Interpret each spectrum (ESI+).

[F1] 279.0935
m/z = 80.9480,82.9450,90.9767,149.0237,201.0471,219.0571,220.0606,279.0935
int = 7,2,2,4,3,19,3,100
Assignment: Tentative composition C18H16OP+. This scan alone may not settle the call. It comes off at 4.1 min.

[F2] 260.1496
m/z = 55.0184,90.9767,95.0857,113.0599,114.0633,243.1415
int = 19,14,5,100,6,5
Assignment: [M+NH4]+ of C12H18O5; best candidate, uncertain: C=C(C)C(=O)OCCOCCOC(=O)C(=C)C. Estimated probability 0.52. It comes off at 4.1 min.
Assigned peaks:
55.0184 C3H3O+
95.0857 C7H11+
113.0599 C6H9O2+
Ranked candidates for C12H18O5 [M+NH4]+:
52% C=C(C)C(=O)OCCOCCOC(=O)C(=C)C
48% not listed

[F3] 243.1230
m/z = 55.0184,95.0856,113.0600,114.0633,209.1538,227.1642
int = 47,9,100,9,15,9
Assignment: C12H19O5+; most likely C12H18O5 as [M+H]+. No structure assigned. Estimated probability 0.85. It comes off at 4.1 min.
Assigned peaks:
55.0184 C3H3O+
95.0856 C7H11+
113.0600 C6H9O2+
Ranked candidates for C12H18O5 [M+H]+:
7% 1-(2-prop-2-enoyloxypropoxy)propan-2-yl prop-2-enoate, C=CC(=O)OC(C)COCC(C)OC(=O)C=C
6% 1-(1-prop-2-enoyloxypropoxy)propan-2-yl prop-2-enoate, C=CC(=O)OC(C)COC(CC)OC(=O)C=C
87% not listed

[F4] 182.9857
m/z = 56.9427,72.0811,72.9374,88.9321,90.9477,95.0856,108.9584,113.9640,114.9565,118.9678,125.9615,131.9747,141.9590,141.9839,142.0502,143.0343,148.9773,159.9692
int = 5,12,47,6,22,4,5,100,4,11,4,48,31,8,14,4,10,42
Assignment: Likely inorganic or metal-containing ion. Estimated probability 0.80. It comes off at 4.1 min.

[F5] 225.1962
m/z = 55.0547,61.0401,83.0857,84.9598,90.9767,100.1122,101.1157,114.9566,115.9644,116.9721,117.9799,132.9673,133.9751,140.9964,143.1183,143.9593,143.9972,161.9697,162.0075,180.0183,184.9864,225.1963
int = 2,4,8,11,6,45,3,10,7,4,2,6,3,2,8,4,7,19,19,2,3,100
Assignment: Likely Dicyclohexylurea, O=C(NC1CCCCC1)NC1CCCCC1 (C13H24N2O, [M+H]+). It comes off at 4.1 min.

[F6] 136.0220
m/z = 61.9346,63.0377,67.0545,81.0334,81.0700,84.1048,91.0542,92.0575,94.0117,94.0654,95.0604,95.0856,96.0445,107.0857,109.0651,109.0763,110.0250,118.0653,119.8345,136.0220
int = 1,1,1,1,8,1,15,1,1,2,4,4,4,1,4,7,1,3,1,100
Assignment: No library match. Formula: undetermined. It comes off at 4.1 min.

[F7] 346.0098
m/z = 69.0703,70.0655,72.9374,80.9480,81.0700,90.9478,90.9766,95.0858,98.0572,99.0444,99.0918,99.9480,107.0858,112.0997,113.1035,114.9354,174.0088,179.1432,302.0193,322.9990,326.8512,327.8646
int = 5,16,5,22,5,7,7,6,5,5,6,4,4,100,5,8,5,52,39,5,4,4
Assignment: Likely iron adduct ion: FeC10H14N2O8+. This scan alone may not settle the call. Estimated probability 0.69. It comes off at 4.1 min.

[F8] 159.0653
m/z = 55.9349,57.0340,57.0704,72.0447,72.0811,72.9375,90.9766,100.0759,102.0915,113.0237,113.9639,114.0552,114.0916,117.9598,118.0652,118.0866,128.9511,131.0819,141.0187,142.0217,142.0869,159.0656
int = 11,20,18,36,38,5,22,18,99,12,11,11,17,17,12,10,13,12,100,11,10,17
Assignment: Composition C7H11O4+; not identified further. May be an in-source fragment. Some main peaks are unassigned, so the spectrum may be mixed. It comes off at 4.2 min.

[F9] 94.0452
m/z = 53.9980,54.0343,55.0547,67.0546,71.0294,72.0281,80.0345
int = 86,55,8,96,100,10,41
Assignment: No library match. Formula: undetermined. It comes off at 4.2 min.

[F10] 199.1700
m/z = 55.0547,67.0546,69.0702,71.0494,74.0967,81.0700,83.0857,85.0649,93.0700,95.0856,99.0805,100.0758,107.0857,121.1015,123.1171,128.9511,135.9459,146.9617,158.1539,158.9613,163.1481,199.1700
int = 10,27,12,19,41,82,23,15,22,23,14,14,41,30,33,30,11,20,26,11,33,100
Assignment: C12H23O2+; most likely C12H22O2 as [M+H]+. No structure assigned. Estimated probability 0.86. It comes off at 4.2 min.
Assigned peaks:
55.0547 C4H7+
67.0546 C5H7+
69.0702 C5H9+
71.0494 C4H7O+
81.0700 C6H9+
83.0857 C6H11+
85.0649 C5H9O+
93.0700 C7H9+
95.0856 C7H11+
99.0805 C6H11O+
107.0857 C8H11+ loss of C4H12O2
121.1015 C9H13+ loss of C3H10O2
123.1171 C9H15+ loss of C3H8O2
163.1481 C12H19+ loss of 2 H2O
199.1700 C12H23O2+ precursor

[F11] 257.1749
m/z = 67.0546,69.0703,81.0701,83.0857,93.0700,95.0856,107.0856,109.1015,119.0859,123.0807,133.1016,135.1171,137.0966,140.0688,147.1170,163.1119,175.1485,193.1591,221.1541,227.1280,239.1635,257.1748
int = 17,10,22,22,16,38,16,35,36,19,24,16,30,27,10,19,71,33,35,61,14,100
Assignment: A weak lead: FA 14:2;O2, C14H24O4, [M+H]+. Estimated probability 0.63. It comes off at 4.2 min.
Assigned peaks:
67.0546 C5H7+
69.0703 C5H9+
81.0701 C6H9+
83.0857 C6H11+
93.0700 C7H9+
95.0856 C7H11+
107.0856 C8H11+
109.1015 C8H13+
119.0859 C9H11+
123.0807 C8H11O+
133.1016 C10H13+
135.1171 C10H15+
137.0966 C9H13O+
147.1170 C11H15+
163.1119 C11H15O+ loss of C3H10O3
175.1485 C13H19+ loss of CH6O4
193.1591 C13H21O+ loss of CH2O2 + H2O
221.1541 C14H21O2+ loss of 2 H2O
227.1280 C12H19O4+ loss of C2H6
257.1748 C14H25O4+ precursor

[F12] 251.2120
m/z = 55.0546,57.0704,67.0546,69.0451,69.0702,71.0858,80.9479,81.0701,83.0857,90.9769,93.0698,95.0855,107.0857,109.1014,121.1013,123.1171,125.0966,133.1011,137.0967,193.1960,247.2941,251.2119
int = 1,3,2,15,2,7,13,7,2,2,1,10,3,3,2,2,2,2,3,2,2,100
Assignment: [M+H]+ of C15H26N2O; best candidate, uncertain: 1-imidazol-1-yldodecan-3-one, CCCCCCCCCC(=O)CCn1ccnc1. Estimated probability 0.50. It comes off at 4.2 min.
Assigned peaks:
55.0546 C4H7+
57.0704 C4H9+
67.0546 C5H7+
69.0451 C3H5N2+
69.0702 C5H9+
71.0858 C5H11+
81.0701 C6H9+
83.0857 C6H11+
93.0698 C7H9+
95.0855 C7H11+
107.0857 C8H11+
109.1014 C8H13+
121.1013 C9H13+
123.1171 C9H15+
125.0966 C8H13O+
133.1011 C10H13+
137.0967 C9H13O+
193.1960 C14H25+ loss of CH2N2O
251.2119 C15H27N2O+ precursor
Ranked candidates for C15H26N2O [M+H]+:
50% 1-imidazol-1-yldodecan-3-one, CCCCCCCCCC(=O)CCn1ccnc1
50% not listed

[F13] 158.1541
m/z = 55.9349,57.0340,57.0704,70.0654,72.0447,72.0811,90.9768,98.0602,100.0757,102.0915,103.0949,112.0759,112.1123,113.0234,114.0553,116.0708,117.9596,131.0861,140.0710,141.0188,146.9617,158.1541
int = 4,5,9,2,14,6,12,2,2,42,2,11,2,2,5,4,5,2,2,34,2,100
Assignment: C9H20NO+; most likely C9H19NO as [M+H]+. No structure assigned. Estimated probability 0.90. It comes off at 4.3 min.
Assigned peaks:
57.0340 C3H5O+
57.0704 C4H9+
70.0654 C4H8N+ loss of C5H12O
72.0447 C3H6NO+ loss of C6H14
72.0811 C4H10N+ loss of C5H10O
100.0757 C5H10NO+ loss of C4H10
102.0915 C5H12NO+ loss of C4H8
112.1123 C7H14N+ loss of C2H6O
158.1541 C9H20NO+ precursor

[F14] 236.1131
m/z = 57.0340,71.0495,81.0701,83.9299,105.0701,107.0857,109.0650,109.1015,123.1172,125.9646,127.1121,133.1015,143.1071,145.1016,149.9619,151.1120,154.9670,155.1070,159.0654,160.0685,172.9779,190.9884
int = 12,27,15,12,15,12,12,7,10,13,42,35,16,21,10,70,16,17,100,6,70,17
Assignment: [M+NH4]+ of C9H14O6; a weak lead is triacetin, CC(=O)OCC(COC(C)=O)OC(C)=O or something close to it. It comes off at 4.3 min.

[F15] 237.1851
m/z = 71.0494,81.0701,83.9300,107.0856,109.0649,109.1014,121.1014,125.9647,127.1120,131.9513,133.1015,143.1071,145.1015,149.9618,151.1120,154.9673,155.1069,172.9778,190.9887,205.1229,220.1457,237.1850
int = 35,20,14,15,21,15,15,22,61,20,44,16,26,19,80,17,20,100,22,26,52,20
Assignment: Composition C15H25O2+; not identified further. Estimated probability 1.00. It comes off at 4.3 min.
Assigned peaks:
71.0494 C4H7O+
81.0701 C6H9+
107.0856 C8H11+
109.0649 C7H9O+
109.1014 C8H13+
121.1014 C9H13+
127.1120 C8H15O+
133.1015 C10H13+
143.1071 C8H15O2+ loss of C7H10
151.1120 C10H15O+ loss of C5H10O
155.1069 C9H15O2+ loss of C6H10
237.1850 C15H25O2+ precursor

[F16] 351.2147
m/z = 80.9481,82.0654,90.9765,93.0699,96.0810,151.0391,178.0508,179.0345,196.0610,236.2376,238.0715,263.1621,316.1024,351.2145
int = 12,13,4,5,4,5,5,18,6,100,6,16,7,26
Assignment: C18H32NaO5+; most likely C18H32O5 as [M+Na]+. No structure assigned. Some main peaks are unassigned, so the spectrum may be mixed. It comes off at 4.3 min.

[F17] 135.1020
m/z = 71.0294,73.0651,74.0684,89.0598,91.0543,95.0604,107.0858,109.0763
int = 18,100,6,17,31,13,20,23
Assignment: Likely 2-(2-Ethoxyethoxy)ethanol, CCOCCOCCO (C6H14O3, [M+H]+). This scan alone may not settle the call. Estimated probability 0.76. It comes off at 4.4 min.
Assigned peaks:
73.0651 C4H9O+ (*CCOCC)
89.0598 C4H9O2+ loss of C2H6O
Ranked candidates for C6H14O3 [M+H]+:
76% 2-(2-Ethoxyethoxy)ethanol, CCOCCOCCO
24% not listed

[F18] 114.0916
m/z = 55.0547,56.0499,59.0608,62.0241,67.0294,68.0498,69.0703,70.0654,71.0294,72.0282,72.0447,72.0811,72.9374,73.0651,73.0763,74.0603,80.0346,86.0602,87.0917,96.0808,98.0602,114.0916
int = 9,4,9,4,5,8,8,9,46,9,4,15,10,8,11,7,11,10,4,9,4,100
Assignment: C6H12NO+; most likely C6H11NO as [M+H]+. No structure assigned. It comes off at 4.4 min.

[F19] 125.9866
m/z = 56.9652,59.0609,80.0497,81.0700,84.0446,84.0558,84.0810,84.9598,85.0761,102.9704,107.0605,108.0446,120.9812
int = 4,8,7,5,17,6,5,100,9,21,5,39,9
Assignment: Likely calcium adduct ion: CaC3H4NO2+. Estimated probability 0.65. It comes off at 4.4 min.

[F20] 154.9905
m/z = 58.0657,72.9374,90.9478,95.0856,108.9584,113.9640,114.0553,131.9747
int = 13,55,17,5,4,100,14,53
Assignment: Likely inorganic or metal-containing ion. Estimated probability 0.80. It comes off at 4.4 min.

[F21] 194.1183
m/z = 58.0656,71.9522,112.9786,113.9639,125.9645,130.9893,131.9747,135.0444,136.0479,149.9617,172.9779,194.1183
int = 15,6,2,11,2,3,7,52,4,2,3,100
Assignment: Tentative composition C11H16NO2+. This scan alone may not settle the call. Estimated probability 0.87. It comes off at 4.4 min.
Assigned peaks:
58.0656 C3H8N+
135.0444 C8H7O2+ loss of C3H9N
194.1183 C11H16NO2+ precursor
Ranked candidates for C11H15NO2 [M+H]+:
8% Butyl 4-aminobenzoate, CCCCOC(=O)c1ccc(N)cc1
3% 1,3-Benzodioxolylbutanamine, CCC(N)Cc1ccc2c(c1)OCO2
89% not listed

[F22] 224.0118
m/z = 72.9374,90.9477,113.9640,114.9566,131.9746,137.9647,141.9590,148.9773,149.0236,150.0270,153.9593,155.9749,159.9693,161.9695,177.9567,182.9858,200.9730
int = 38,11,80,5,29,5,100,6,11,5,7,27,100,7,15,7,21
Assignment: Likely inorganic or metal-containing ion. Estimated probability 0.80. It comes off at 4.4 min.

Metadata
Organism: Mus musculus
MS platform: Q Exactive
Time: 10 weeks
Material: blood plasma
Title: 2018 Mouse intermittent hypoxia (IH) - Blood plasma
